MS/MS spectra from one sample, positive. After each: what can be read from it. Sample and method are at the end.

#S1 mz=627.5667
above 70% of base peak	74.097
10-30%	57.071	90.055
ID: Formula candidates: C37H75N2O5+ 0.23. Fragments with one fitting formula: 90.055 C3H8NO2+, 74.097 C4H12N+. RT = 805 s

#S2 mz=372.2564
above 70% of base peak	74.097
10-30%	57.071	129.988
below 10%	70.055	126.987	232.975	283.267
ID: Formula candidates: C20H38NO3S+ 0.38. Fragments with one fitting formula: 74.097 C4H12N+, 57.071 C4H9+. RT = 827 s

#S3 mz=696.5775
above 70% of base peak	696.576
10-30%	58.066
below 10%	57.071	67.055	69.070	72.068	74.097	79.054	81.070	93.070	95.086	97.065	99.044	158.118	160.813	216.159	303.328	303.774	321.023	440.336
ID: Ion formula probably C41H78NO7+. RT = 727 s.
Peak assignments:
m/z 696.576 precursor
m/z 158.118 C8H16NO2+
m/z 99.044 C5H7O2+
m/z 97.065 C6H9O+
m/z 95.086 C7H11+
m/z 93.070 C7H9+
m/z 81.070 C6H9+
m/z 79.054 C6H7+
m/z 74.097 C4H12N+
m/z 69.070 C5H9+
m/z 67.055 C5H7+
m/z 58.066 C3H8N+
m/z 57.071 C4H9+

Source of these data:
Source given for the study: environmental samples
Instrument: Q Exactive HF
Preparation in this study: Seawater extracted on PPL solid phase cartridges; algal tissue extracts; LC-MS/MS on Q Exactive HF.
Sample metadata: setting: kelp forest site 1; material: seawater dissolved organic matter; extract: PPL solid phase extraction; water position: Mid_water
Title: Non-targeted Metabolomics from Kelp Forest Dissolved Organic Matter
